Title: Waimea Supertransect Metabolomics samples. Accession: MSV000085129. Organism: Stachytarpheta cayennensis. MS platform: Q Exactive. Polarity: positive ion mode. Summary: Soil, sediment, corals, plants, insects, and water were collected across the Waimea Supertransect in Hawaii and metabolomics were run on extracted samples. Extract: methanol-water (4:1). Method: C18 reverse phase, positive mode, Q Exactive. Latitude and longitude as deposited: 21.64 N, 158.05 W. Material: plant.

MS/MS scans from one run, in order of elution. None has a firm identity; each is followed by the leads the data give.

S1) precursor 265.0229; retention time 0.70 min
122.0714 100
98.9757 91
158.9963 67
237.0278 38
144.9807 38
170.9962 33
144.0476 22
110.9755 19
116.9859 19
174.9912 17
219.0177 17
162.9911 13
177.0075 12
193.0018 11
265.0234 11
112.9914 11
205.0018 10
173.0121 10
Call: Probably not a sample metabolite as such: calcium adduct ion, CaC7H13O8+. This scan alone may not settle the call. (p = 0.90)

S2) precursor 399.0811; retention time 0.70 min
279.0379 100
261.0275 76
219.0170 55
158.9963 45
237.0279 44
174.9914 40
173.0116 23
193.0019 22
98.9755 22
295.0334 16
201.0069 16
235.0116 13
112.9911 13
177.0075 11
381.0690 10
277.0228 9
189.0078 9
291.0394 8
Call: Likely metal adduct ion. This scan alone may not settle the call. (p = 0.81)

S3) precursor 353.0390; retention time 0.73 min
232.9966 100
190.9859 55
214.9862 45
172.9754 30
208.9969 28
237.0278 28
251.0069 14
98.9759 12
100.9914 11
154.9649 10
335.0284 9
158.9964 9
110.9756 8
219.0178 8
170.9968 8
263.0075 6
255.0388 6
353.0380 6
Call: Likely metal adduct ion. (p = 0.87)

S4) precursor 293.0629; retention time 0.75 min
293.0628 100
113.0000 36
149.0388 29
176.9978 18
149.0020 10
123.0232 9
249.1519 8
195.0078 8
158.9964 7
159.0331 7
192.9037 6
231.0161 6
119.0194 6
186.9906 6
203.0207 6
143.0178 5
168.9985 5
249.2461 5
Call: Best ion formula, uncertain: C9H18KO8+. Another ion of the same compound would help confirm this.

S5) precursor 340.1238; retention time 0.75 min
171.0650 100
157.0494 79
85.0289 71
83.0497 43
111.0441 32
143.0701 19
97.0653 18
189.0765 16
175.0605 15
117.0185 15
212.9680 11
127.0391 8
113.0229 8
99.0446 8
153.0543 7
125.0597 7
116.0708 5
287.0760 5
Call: C12H22NO10+; most likely C12H18O10 as [M+NH4]+. No structure assigned. (p = 0.75).
Annotated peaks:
  m/z 83.0497 C5H7O+
  m/z 85.0289 C4H5O2+
  m/z 97.0653 C6H9O+
  m/z 99.0446 C5H7O2+
  m/z 111.0441 C6H7O2+
  m/z 113.0229 C5H5O3+
  m/z 117.0185 C4H5O4+
  m/z 125.0597 C7H9O2+
  m/z 127.0391 C6H7O3+
  m/z 143.0701 C7H11O3+
  m/z 153.0543 C8H9O3+
  m/z 157.0494 C7H9O4+
  m/z 171.0650 C8H11O4+
  m/z 175.0605 C7H11O5+
  m/z 189.0765 C8H13O5+
  m/z 287.0760 C12H15O8+ (loss of 2 H2O + NH3)
Structure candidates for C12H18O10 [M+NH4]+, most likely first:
  Lepidimoic acid, CC1OC(O)C(OC2OC(C(=O)O)=CC(O)C2O)C(O)C1O, p=0.17
  CC(O)C(O)C(O)C(C=O)OC1OC(C(=O)O)=CC(O)C1O, p=0.03
  not listed, p=0.80

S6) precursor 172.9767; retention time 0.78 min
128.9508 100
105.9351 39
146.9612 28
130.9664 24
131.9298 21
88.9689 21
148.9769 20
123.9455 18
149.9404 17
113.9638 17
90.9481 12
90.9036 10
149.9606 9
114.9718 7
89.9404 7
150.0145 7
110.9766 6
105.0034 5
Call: Likely inorganic or metal-containing ion. (p = 0.80)

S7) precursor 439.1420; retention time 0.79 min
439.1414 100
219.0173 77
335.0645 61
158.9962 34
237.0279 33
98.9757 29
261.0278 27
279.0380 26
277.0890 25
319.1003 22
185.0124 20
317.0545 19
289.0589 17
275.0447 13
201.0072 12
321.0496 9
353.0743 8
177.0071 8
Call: Ion formula C15H28NaO13+; adduct and structure open. This scan alone may not settle the call. Much of the strong signal is not assigned to this ion.

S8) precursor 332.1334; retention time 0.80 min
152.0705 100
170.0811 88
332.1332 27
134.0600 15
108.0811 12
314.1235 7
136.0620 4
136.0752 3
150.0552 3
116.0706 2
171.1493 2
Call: Best ion formula, uncertain: C14H22NO8+. (p = 0.61).
Annotated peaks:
  m/z 108.0811 C7H10N+
  m/z 134.0600 C8H8NO+
  m/z 152.0705 C8H10NO2+
  m/z 170.0811 C8H12NO3+
  m/z 314.1235 C14H20NO7+ (loss of H2O)
  m/z 332.1332 C14H22NO8+ precursor

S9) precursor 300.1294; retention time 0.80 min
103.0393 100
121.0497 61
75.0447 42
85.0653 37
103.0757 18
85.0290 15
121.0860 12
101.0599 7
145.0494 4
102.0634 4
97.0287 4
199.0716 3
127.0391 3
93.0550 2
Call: Small ions: 121.0860 C5H13O3+, 121.0497 C4H9O4+, 103.0757 C5H11O2+, 103.0393 C4H7O3+, 101.0599 C5H9O2+, 85.0653 C5H9O+, 85.0290 C4H5O2+.

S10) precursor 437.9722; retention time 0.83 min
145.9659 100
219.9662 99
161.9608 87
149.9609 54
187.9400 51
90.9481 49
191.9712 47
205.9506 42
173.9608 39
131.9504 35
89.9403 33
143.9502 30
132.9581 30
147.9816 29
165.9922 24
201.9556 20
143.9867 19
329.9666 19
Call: Likely inorganic or metal-containing ion. (p = 0.80)

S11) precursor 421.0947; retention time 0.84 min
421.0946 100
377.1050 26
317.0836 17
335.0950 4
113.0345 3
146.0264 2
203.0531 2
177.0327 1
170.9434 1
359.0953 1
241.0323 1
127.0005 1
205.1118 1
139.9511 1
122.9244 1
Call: C14H22NaO13+; most likely C14H22O13 as [M+Na]+. No structure assigned. (p = 0.78).
Annotated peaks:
  m/z 127.0005 C3H4NaO4+
  m/z 203.0531 C6H12NaO6+
  m/z 241.0323 C8H10NaO7+
  m/z 317.0836 C11H18NaO9+
  m/z 335.0950 C11H20NaO10+ (loss of C3H2O3)
  m/z 359.0953 C13H20NaO10+ (loss of CH2O3)
  m/z 377.1050 C13H22NaO11+ (loss of CO2)
  m/z 421.0946 C14H22NaO13+ precursor

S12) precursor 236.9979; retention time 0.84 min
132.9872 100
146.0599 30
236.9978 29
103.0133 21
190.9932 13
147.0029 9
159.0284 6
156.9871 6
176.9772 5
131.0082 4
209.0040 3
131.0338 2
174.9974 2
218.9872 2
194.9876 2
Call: Likely inorganic or metal-containing ion. This scan alone may not settle the call. (p = 0.78)

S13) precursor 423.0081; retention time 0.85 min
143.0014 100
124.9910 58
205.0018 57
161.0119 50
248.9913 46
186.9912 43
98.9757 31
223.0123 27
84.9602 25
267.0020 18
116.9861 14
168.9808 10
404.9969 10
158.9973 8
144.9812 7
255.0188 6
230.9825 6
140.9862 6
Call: Probably not a sample metabolite as such: calcium adduct ion, CaC13H14NO11Na+. (p = 0.69)

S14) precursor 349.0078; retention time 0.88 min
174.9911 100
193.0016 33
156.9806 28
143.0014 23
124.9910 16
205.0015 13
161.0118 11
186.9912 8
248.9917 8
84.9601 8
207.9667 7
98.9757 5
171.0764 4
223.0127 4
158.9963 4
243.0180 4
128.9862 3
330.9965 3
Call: Likely metal adduct ion. (p = 0.57)

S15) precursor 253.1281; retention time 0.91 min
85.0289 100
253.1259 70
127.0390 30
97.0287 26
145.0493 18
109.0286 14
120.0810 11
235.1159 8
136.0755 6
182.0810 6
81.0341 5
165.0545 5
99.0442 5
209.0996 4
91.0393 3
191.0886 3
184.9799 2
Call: Tentative formulas, best first: C10H21O7+ 0.92. The first would be C10H20O7 as [M+H]+. Assuming C10H21O7+: peaks explained: 165.0545 C9H9O3+, 127.0390 C6H7O3+, 109.0286 C6H5O2+, 99.0442 C5H7O2+, 97.0287 C5H5O2+, 85.0289 C4H5O2+, 81.0341 C5H5O+.

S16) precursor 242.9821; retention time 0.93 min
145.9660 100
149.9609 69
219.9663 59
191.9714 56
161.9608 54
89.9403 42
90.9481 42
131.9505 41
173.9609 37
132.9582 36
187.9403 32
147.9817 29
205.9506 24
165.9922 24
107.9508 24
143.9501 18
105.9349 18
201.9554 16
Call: Likely inorganic or metal-containing ion. (p = 0.80)

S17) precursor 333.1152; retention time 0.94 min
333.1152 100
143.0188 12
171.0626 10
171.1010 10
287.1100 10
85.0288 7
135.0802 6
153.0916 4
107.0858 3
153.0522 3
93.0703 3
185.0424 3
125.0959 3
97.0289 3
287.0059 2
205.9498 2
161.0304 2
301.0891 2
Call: Neutral losses: CH4O to 301.0891, CH2O2 to 287.1100, C6H10O5 to 171.0626, C6H12O6 to 153.0522. Small ions: 153.0916 C9H13O2+, 135.0802 C9H11O+, 125.0959 C8H13O+, 107.0858 C8H11+, 97.0289 C5H5O2+, 93.0703 C7H9+, 85.0288 C4H5O2+.

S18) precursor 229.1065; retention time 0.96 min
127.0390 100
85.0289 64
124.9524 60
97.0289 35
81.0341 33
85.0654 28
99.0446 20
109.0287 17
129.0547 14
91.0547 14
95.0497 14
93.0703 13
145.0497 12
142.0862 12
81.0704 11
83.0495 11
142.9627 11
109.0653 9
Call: Best ion formula, uncertain: C11H17O5+. (p = 0.80).
Annotated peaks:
  m/z 81.0341 C5H5O+
  m/z 81.0704 C6H9+
  m/z 83.0495 C5H7O+
  m/z 85.0289 C4H5O2+
  m/z 85.0654 C5H9O+
  m/z 91.0547 C7H7+
  m/z 93.0703 C7H9+
  m/z 95.0497 C6H7O+
  m/z 97.0289 C5H5O2+
  m/z 99.0446 C5H7O2+
  m/z 109.0287 C6H5O2+
  m/z 109.0653 C7H9O+
  m/z 127.0390 C6H7O3+
  m/z 129.0547 C6H9O3+
  m/z 145.0497 C6H9O4+ (loss of C5H8O)

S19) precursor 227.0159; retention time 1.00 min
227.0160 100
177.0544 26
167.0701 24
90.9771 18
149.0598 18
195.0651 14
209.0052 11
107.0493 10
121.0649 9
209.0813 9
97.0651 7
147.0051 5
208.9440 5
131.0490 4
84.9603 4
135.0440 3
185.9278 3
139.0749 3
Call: Best ion formula, uncertain: C7H8NaO7+.

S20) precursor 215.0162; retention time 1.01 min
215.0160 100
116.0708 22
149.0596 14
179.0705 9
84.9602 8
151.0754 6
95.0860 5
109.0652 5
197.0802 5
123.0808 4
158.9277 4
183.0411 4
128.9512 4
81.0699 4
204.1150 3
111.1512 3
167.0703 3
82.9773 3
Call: Best ion formula, uncertain: C6H8NaO7+. This scan alone may not settle the call.

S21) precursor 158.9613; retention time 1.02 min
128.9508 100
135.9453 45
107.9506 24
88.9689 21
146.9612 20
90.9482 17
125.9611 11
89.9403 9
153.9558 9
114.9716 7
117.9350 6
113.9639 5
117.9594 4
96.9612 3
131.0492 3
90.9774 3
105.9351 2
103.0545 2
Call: Likely inorganic or metal-containing ion. (p = 0.80)

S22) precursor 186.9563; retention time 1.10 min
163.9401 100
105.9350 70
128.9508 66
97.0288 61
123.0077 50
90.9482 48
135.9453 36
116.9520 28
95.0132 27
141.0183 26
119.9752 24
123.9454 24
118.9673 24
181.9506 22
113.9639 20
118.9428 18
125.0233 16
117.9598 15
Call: Likely inorganic or metal-containing ion. (p = 0.80)

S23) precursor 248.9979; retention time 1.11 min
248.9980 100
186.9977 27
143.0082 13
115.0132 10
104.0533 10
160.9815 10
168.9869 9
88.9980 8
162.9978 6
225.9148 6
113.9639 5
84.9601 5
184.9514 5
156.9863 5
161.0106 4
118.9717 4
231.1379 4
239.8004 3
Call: Likely inorganic or metal-containing ion. This scan alone may not settle the call. (p = 0.78)

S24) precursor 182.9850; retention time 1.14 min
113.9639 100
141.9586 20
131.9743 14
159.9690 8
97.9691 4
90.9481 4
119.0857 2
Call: Likely inorganic or metal-containing ion. (p = 0.80)

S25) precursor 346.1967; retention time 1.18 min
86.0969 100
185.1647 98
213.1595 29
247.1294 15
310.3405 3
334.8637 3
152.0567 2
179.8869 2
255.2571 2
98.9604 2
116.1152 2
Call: C15H28N3O6+; most likely C15H27N3O6 as [M+H]+. No structure assigned. Class: Polypeptides. (p = 1.00).
Annotated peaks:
  m/z 86.0969 C5H12N+
  m/z 185.1647 C10H21N2O+
  m/z 213.1595 C11H21N2O2+
  m/z 247.1294 C10H19N2O5+ (loss of C5H9NO)
Structure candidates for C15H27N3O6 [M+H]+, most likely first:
  Leu-Val-Asp, CC(C)CC(N)C(=O)NC(C(=O)NC(CC(=O)O)C(=O)O)C(C)C, p=0.30
  Ile-Val-Asp, CCC(C)C(N)C(=O)NC(C(=O)NC(CC(=O)O)C(=O)O)C(C)C, p=0.10
  not listed, p=0.60
